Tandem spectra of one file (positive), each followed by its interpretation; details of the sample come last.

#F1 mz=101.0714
58.0660 21
59.0612 999 C2H7N2+ loss of C2H2O
60.0452 116 C2H6NO+ loss of C2H3N
60.0646 24
101.0714 67 C4H9N2O+ precursor
Interpretation: Ion C4H9N2O+, likely [M+H]+ of C4H8N2O; structure open. Likely class: Carboxylic acids and derivatives. RT 429 s.
Ranked candidates for C4H8N2O [M+H]+: N-(1-aminoethylidene)acetamide, CC(=O)N=C(C)N: 0.20; N-(methyliminomethyl)acetamide, CN=CNC(C)=O: 0.05; something else: 0.75

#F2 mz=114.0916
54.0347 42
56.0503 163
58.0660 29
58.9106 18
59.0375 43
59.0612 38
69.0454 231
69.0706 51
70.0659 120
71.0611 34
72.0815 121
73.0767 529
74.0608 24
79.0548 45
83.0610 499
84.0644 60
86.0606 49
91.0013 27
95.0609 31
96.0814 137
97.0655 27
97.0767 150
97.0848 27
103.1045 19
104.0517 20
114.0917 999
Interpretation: Ion C6H12NO+, likely [M+H]+ of C6H11NO; structure open. RT 430 s.

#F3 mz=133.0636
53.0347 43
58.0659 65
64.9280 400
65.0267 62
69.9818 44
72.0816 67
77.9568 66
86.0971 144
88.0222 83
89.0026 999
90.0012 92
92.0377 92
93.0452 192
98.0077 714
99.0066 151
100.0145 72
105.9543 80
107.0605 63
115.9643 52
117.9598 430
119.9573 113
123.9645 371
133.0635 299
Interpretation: Small ions: 93.0452 C5H5N2+. Formula: undetermined. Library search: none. RT 424 s.

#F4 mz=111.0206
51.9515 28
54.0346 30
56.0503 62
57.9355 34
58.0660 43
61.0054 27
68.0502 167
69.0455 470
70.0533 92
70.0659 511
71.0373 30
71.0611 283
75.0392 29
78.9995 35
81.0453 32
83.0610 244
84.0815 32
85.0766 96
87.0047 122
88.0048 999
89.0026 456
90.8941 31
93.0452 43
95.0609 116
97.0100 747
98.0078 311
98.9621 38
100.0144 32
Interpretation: Formula: undetermined. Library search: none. RT 432 s.

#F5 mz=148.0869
64.9280 60
66.0345 130 C4H4N+ loss of C4H6N2
67.0298 999 C3H3N2+ loss of C5H7N
68.0331 16
68.0502 15
69.0455 11
80.0501 28
81.0453 28
95.0609 17
105.9541 38
106.0405 40 C5H4N3+ loss of C3H6
106.9050 17
106.9575 47
107.0608 286 C6H7N2+ loss of C2H3N
108.0559 57 C5H6N3+ loss of C3H4
108.0686 214 C6H8N2+•
108.9042 12
109.0638 22
109.0763 92 C6H9N2+ loss of C2HN
121.0762 25
122.0715 100 C6H8N3+ loss of C2H2
123.9646 169
124.9614 27
124.9679 138
125.0709 45
132.0557 11
140.0818 56
148.0870 559 C8H10N3+ precursor
Interpretation: Ion formula probably C8H10N3+. RT 442 s.
Ranked candidates for C8H9N3 [M+H]+: 5,7-dimethylimidazo[1,2-a]pyrimidine, Cc1cc(C)n2ccnc2n1: 0.11; something else: 0.89

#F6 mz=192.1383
58.0660 38
67.0298 23
70.8935 23
74.9801 23
87.0447 24
91.8887 86
100.0763 59 C5H10NO+ loss of C7H8
109.0651 39
110.0717 41
111.0920 39
119.0494 999 C8H7O+ loss of C4H11N
120.0527 90
135.0441 139
152.0820 32
169.1368 28
192.1384 836 C12H18NO+ precursor
Interpretation: Ion formula C12H18NO+; adduct and structure open. A better scan would help confirm this. RT 425 s.

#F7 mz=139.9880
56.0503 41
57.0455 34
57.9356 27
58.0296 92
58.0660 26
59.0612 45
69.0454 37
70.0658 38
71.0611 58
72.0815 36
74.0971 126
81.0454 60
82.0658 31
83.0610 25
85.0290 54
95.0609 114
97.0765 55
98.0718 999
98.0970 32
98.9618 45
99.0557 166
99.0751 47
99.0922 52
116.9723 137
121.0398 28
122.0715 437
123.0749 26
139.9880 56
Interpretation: Likely inorganic or metal-containing ion. A better scan would help confirm this. RT 441 s.

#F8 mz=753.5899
55.0552 34
57.0345 34
57.0708 56 C4H9+
67.0551 69 C5H7+
69.0707 65 C5H9+
71.0864 74 C5H11+
79.0550 35
81.0705 133 C6H9+
83.0863 32
85.1019 34
86.0970 667 C5H12N+
87.1005 37
91.0550 41 C7H7+
93.0706 51 C7H9+
95.0863 112 C7H11+
109.1017 41 C8H13+
119.0862 42 C9H11+
121.1018 56 C9H13+
133.1017 37
146.9819 999 C2H5NaO4P+
184.0738 66
187.8028 28
194.8673 29
210.7633 28
361.2736 56 C23H37O3+
420.7913 31
560.9159 38
570.5235 45 C36H69NNaO2+ loss of C5H14NO4P
Interpretation: A weak lead: SM 36:1;O2, C41H83N2O6P, [M+Na]+. RT 432 s.

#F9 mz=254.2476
55.0551 118 C4H7+ loss of C12H25NO
57.0708 126 C4H9+ loss of C12H23NO
60.0452 156 C2H6NO+ loss of C14H26
69.0706 250 C5H9+ loss of C11H23NO
70.0741 47
71.0333 54
71.0863 68 C5H11+ loss of C11H21NO
81.0704 58 C6H9+ loss of C10H23NO
83.0862 142 C6H11+ loss of C10H21NO
88.0763 55 C4H10NO+ loss of C12H22
89.0600 60
95.0861 83 C7H11+ loss of C9H21NO
97.1018 152 C7H13+ loss of C9H19NO
109.1016 51 C8H13+ loss of C8H19NO
111.1173 140 C8H15+ loss of C8H17NO
113.9403 62
125.1328 64 C9H17+ loss of C7H15NO
133.0741 52
137.0963 85 C9H13O+ loss of C7H19N
141.1443 48
156.9743 52
212.2373 455 C14H30N+ loss of C2H2O
213.2411 82
223.1425 54
239.7348 57
254.2478 999 C16H32NO+ precursor
Interpretation: Ion C16H32NO+, likely [M+H]+ of C16H31NO; structure open. RT 421 s.

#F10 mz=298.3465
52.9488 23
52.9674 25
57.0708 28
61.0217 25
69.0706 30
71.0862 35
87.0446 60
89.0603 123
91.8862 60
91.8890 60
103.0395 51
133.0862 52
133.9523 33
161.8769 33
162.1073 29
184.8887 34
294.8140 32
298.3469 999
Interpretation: Small ions: 89.0603 C4H9O2+, 87.0446 C4H7O2+, 71.0862 C5H11+. Commonly read as 89.0603 (polyethylene glycol unit), though other structures fit. Formula: undetermined. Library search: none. RT 436 s.

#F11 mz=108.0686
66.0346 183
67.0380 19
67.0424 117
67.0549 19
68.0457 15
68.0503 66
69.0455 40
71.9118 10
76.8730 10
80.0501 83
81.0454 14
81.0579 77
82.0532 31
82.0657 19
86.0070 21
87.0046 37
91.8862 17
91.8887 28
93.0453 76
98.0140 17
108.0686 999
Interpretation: Neutral losses: HCN to 81.0579. Small ions: 93.0453 C5H5N2+, 80.0501 C5H6N+. Formula: undetermined. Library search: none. RT 429 s.

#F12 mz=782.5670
55.0551 19
57.0707 64 C4H9+
67.0550 39
69.0706 60 C5H9+
71.0738 37
71.0862 41 C5H11+
81.0706 65 C6H9+
83.0861 68 C6H11+
85.1019 31
86.0970 514 C5H12N+
87.1004 24
91.8864 21
91.8894 19
93.0707 19
95.0860 79 C7H11+
97.1017 29
109.1015 47 C8H13+
121.1015 21
125.0002 34
135.1169 15
137.1328 14
146.9818 999 C2H5NaO4P+
147.9854 29
149.1330 13
184.0734 547
185.0775 23
599.5004 21
600.5052 14
Interpretation: Ion C42H82NNaO8P+, likely [M+Na]+ of C42H82NO8P; structure open. Likely class: Glycerophospholipids. RT 440 s.

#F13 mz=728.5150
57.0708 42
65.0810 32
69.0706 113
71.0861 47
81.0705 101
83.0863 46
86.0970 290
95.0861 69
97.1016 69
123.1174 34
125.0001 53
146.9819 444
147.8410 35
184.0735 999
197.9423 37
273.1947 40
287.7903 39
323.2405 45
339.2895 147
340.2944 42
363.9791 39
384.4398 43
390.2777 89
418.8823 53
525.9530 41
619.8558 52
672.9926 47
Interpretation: Small ions: 97.1016 C7H13+, 95.0861 C7H11+, 86.0970 C5H12N+, 81.0705 C6H9+. Formula: undetermined. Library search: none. RT 424 s.

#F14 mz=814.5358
57.0707 110 C4H9+
60.0815 39
67.0549 87 C5H7+
71.0862 68 C5H11+
79.0549 39
81.0706 89 C6H9+
83.0862 39
83.9071 36
85.1017 41 C6H13+
86.0970 306 C5H12N+
87.1005 37
91.0548 91 C7H7+
95.0860 110 C7H11+
109.1016 45 C8H13+
117.0700 47 C9H9+
120.9664 999
145.9977 115 C2H6NNaO3P+
146.9818 466 C2H5NaO4P+
157.1022 41 C12H13+
164.0083 819 C2H8NNaO4P+
167.0127 36
184.0736 750
185.0770 293
186.0778 160
187.0811 35
391.3318 40
422.1078 37
458.9365 41
Interpretation: Ion formula C45H78NNaO8P+; adduct and structure open. Likely class: Glycerophospholipids. Another ion of the same compound would help confirm this. RT 422 s.

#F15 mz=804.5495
50.9741 50
51.0533 40
69.0708 52 C5H9+
71.0862 48 C5H11+
81.0705 65 C6H9+
86.0970 674 C5H12N+
91.0548 56 C7H7+
91.8874 180
93.0705 66 C7H9+
95.0862 114 C7H11+
119.0860 63 C9H11+
120.0322 54
146.9819 999 C2H5NaO4P+
160.8643 48
183.0546 47
184.0735 951
195.9845 58
196.8291 58
203.8993 55
263.1783 59
514.4946 59
533.1779 56
575.5532 61
701.4528 68 C39H67NaO7P+ loss of C5H13NO
708.9350 68
Interpretation: Ion formula probably C44H80NNaO8P+. Likely class: Glycerophospholipids. RT 423 s.

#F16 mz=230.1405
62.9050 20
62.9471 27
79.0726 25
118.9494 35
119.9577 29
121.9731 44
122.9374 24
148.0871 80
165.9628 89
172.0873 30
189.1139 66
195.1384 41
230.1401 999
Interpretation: Ion formula C12H16N5+; adduct and structure open. A better scan would help confirm this. RT 428 s.

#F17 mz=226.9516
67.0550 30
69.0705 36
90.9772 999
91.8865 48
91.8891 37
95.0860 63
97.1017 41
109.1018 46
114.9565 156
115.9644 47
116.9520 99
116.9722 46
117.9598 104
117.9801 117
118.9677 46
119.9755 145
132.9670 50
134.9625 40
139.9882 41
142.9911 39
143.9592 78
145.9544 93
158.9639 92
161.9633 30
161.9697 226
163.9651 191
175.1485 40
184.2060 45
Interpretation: Likely inorganic or metal-containing ion. RT 443 s.

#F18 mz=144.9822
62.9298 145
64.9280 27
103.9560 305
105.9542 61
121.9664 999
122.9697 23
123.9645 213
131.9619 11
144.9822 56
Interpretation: Likely inorganic or metal-containing ion. RT 441 s.

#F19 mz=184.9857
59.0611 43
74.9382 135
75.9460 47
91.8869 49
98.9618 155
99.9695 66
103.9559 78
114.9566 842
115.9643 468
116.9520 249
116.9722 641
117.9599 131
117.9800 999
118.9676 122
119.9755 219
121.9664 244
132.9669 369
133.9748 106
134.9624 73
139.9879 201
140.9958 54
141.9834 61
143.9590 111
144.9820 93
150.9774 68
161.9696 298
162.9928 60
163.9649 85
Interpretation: Likely inorganic or metal-containing ion. A better scan would help confirm this. RT 439 s.

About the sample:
Source: Homo sapiens
Acquired on: Q Exactive
Study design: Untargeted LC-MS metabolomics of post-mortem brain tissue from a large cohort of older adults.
Run details: material: brain tissue
Data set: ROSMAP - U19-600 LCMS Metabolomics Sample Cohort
Tags: brain
MassIVE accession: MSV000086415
